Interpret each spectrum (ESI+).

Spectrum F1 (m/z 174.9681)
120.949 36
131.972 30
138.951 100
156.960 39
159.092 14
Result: Likely inorganic or metal-containing ion. Retention time: 50 s.

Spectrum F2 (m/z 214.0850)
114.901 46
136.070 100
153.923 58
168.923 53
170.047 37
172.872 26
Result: Tentative composition C11H13NNaO2+. Another ion of the same compound would help confirm this. Much of the strong signal is not assigned to this ion. Retention time: 89 s.

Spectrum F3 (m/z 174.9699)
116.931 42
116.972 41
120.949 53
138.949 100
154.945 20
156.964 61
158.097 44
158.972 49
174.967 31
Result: Likely inorganic or metal-containing ion. This scan alone may not settle the call. Retention time: 116 s.

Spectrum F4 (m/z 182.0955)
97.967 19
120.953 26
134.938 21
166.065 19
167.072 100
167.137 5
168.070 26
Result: Tentative composition C13H12N+. Retention time: 175 s.
Structure candidates for C13H11N [M+H]+, most likely first: 3-Methylcarbazole, Cc1ccc2[nH]c3ccccc3c2c1 45%; other 55%

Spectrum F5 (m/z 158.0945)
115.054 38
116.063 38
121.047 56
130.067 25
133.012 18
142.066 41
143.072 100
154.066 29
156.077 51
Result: Main product ions: 142.066 C10H8N+, 115.054 C9H7+. Tentative composition C11H12N+. Retention time: 191 s.
Structure candidates for C11H11N [M+H]+, most likely first: 2,6-Dimethylquinoline, Cc1ccc2nc(C)ccc2c1 26%; 2,8-dimethylquinoline, Cc1ccc2cccc(C)c2n1 5%; 2,4-dimethylquinoline, Cc1cc(C)c2ccccc2n1 5%; other 64%

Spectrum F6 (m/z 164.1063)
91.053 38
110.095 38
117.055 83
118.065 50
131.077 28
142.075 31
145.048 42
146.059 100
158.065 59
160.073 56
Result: Tentative composition C10H14NO+. This scan alone may not settle the call. Much of the strong signal is not assigned to this ion. Retention time: 192 s.

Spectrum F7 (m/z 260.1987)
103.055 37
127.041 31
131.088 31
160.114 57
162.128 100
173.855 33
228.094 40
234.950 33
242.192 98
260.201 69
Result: Assigned ions: 242.192 C17H24N+, 162.128 C11H16N+. Tentatively Vesamicol, OC1CCCCC1N1CCC(c2ccccc2)CC1 (C17H25NO, [M+H]+). Much of the strong signal is not assigned to this ion. Retention time: 209 s.

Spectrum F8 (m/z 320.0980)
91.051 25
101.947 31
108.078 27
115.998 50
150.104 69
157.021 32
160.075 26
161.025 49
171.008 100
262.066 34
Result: Tentative composition C13H15ClN7O+. Much of the strong signal is not assigned to this ion. Retention time: 216 s.

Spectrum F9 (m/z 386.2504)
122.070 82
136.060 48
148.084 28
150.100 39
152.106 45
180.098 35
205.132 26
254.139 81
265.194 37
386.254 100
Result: Peaks explained: 254.139 C14H16N5+, 205.132 C12H17N2O+, 152.106 C9H14NO+, 136.060 C5H6N5+, 122.070 C6H8N3+. Tentatively buspirone, O=C1CC2(CCCC2)CC(=O)N1CCCCN1CCN(c2ncccn2)CC1 (C21H31N5O2, [M+H]+). Retention time: 221 s.
Structure candidates for C21H31N5O2 [M+H]+, most likely first: buspirone, O=C1CC2(CCCC2)CC(=O)N1CCCCN1CCN(c2ncccn2)CC1 62%; other 38%

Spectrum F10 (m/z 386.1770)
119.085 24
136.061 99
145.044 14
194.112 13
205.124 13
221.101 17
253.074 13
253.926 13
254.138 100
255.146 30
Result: Tentative composition C19H30Cl2N3O+. Another ion of the same compound would help confirm this. Retention time: 224 s.

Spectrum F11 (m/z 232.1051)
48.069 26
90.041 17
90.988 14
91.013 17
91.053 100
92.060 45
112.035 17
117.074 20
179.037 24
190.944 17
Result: Tentatively Isocarboxazid, Cc1cc(C(=O)NNCc2ccccc2)no1 or a related isomer (C12H13N3O2, [M+H]+). Retention time: 231 s.

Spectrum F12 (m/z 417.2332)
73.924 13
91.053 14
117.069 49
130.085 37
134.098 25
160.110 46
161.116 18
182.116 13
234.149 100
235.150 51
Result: Peaks explained: 235.150 C18H19+, 234.149 C14H20NO2+, 160.110 C11H14N+, 130.085 C6H12NO2+, 117.069 C9H9+, 91.053 C7H7+. Tentatively ramipril, CCOC(=O)C(CCc1ccccc1)NC(C)C(=O)N1C(C(=O)O)CC2CCCC21 or a related isomer (C23H32N2O5, [M+H]+). Retention time: 236 s.
Structure candidates for C23H32N2O5 [M+H]+, most likely first: ramipril, CCOC(=O)C(CCc1ccccc1)NC(C)C(=O)N1C(C(=O)O)CC2CCCC21 62%; other 38%

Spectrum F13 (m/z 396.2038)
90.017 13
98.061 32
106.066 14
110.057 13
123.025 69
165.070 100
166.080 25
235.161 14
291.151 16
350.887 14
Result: Tentatively Spiperone, O=C(CCCN1CCC2(CC1)C(=O)NCN2c1ccccc1)c1ccc(F)cc1 (C23H26FN3O2, [M+H]+). Retention time: 238 s.
Structure candidates for C23H26FN3O2 [M+H]+, most likely first: Spiperone, O=C(CCCN1CCC2(CC1)C(=O)NCN2c1ccccc1)c1ccc(F)cc1 62%; other 38%

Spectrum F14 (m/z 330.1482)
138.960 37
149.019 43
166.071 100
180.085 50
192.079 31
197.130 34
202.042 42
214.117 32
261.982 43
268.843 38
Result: Tentative composition C19H21FNO3+. This scan alone may not settle the call. Much of the strong signal is not assigned to this ion. Retention time: 251 s.

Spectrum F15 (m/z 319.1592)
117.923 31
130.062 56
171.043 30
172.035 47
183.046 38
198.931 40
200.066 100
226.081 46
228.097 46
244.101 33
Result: Assigned ions: 200.066 C10H9F3N+, 172.035 C8H5F3N+. Tentatively Fluvoxamine, COCCCCC(=NOCCN)c1ccc(C(F)(F)F)cc1 (C15H21F3N2O2, [M+H]+). Retention time: 252 s.
Structure candidates for C15H21F3N2O2 [M+H]+, most likely first: Fluvoxamine, COCCCCC(=NOCCN)c1ccc(C(F)(F)F)cc1 56%; other 44%

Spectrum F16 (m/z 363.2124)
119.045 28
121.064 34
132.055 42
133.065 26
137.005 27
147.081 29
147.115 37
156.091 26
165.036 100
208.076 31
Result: Tentative composition C19H32NaO5+. This spectrum alone may not be enough to confirm it. Much of the strong signal is not assigned to this ion. Retention time: 252 s.

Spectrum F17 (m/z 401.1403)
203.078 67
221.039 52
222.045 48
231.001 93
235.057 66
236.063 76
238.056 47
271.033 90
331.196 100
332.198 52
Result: Main product ions: 271.033 C16H12ClS+, 235.057 C16H11S+, 231.001 C13H8ClS+. Tentatively Zuclopenthixol, OCCN1CCN(CCC=C2c3ccccc3Sc3ccc(Cl)cc32)CC1 (C22H25ClN2OS, [M+H]+). Retention time: 255 s.
Structure candidates for C22H25ClN2OS [M+H]+, most likely first: Zuclopenthixol, OCCN1CCN(CCC=C2c3ccccc3Sc3ccc(Cl)cc32)CC1 62%; other 38%

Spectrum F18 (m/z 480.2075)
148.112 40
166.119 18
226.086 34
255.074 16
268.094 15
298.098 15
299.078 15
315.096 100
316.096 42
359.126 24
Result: Fragment formulas: 315.096 C16H15N2O5+, 148.112 C10H14N+. Tentatively Nicardipine, COC(=O)C1=C(C)NC(C)=C(C(=O)OCCN(C)Cc2ccccc2)C1c1cccc([N+](=O)[O-])c1 (C26H29N3O6, [M+H]+). Retention time: 256 s.
Structure candidates for C26H29N3O6 [M+H]+, most likely first: Nicardipine, COC(=O)C1=C(C)NC(C)=C(C(=O)OCCN(C)Cc2ccccc2)C1c1cccc([N+](=O)[O-])c1 62%; other 38%

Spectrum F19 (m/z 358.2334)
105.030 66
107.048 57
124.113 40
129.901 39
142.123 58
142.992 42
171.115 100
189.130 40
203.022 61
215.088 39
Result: Fragments: 171.115 C13H15+, 142.123 C8H16NO+, 124.113 C8H14N+, 107.048 C7H7O+. Tentatively oxybutynin, CCN(CC)CC#CCOC(=O)C(O)(c1ccccc1)C1CCCCC1 (C22H31NO3, [M+H]+). Much of the strong signal is not assigned to this ion. Retention time: 263 s.

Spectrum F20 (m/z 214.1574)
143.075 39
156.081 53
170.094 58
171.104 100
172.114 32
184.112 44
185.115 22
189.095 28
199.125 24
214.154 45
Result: Main product ions: 184.112 C13H14N+, 170.094 C12H12N+, 156.081 C11H10N+. Tentative composition C15H20N+. Much of the strong signal is not assigned to this ion. Retention time: 271 s.

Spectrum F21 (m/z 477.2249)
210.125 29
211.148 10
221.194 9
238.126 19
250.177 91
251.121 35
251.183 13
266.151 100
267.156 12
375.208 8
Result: Assigned ions: 266.151 C18H20NO+, 250.177 C15H24NO2+. Tentatively Loperamide, CN(C)C(=O)C(CCN1CCC(O)(c2ccc(Cl)cc2)CC1)(c1ccccc1)c1ccccc1 (C29H33ClN2O2, [M+H]+). Retention time: 278 s.
Structure candidates for C29H33ClN2O2 [M+H]+, most likely first: Loperamide, CN(C)C(=O)C(CCN1CCC(O)(c2ccc(Cl)cc2)CC1)(c1ccccc1)c1ccccc1 56%; other 44%

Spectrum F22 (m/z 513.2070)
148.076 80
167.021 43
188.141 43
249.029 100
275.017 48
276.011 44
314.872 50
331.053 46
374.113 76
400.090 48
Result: Tentative composition C27H32F2NaO6+. Another ion of the same compound would help confirm this. Retention time: 326 s.

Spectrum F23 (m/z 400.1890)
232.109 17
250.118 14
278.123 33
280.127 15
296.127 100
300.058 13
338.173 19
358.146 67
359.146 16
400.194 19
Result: Peaks explained: 358.146 C20H24NO3S+, 278.123 C15H20NO2S+. Tentatively CCCOC(=O)c1c(-c2ccccc2)nc(CC)c(C(=O)SCC)c1CCC or a related isomer (C23H29NO3S, [M+H]+). Retention time: 430 s.
Structure candidates for C23H29NO3S [M+H]+, most likely first: CCCOC(=O)c1c(-c2ccccc2)nc(CC)c(C(=O)SCC)c1CCC 40%; other 60%

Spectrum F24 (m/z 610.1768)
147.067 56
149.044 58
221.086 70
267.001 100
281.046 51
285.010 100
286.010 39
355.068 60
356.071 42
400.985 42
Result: Fragment formulas: 285.010 C7H9O12+, 149.044 C5H9O5+. Tentative composition C27H32NO15+. Retention time: 540 s.

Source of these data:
Mass spectrometer: maXis
Extract: methanol
Run type: standard
Dose: 10 µM
Dataset: NIH Pharmacologically Active Library
Repository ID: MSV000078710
